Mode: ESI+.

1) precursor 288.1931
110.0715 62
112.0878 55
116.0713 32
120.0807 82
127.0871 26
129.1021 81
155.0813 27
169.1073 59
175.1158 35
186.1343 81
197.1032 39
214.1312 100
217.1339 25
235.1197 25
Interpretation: C13H26N3O4+; most likely C13H25N3O4 as [M+H]+. No structure assigned. This scan alone may not settle the call. It comes off at 4.0 min.
Peak assignments: 110.0715: C5H8N3+ (loss of C8H18O4); 112.0878: C5H10N3+ (loss of C8H16O4); 116.0713: C5H10NO2+ (loss of C8H16N2O2); 120.0807: C8H10N+ (loss of C5H16N2O4); 127.0871: C6H11N2O+ (loss of C7H15NO3); 129.1021: C6H13N2O+ (loss of C7H13NO3); 155.0813: C7H11N2O2+ (loss of C6H15NO2); 217.1339: C13H17N2O+ (loss of H9NO3)

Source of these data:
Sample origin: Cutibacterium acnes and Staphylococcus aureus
MS platform: maXis
Setting: anaerobic
Method: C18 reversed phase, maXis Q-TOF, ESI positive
Extract: methanol-water (4:1)
Medium: BHI with XAD16
Strain: KPA171202 and JE2
Material: culture XAD16 extract
Treatment: coculture
Dataset: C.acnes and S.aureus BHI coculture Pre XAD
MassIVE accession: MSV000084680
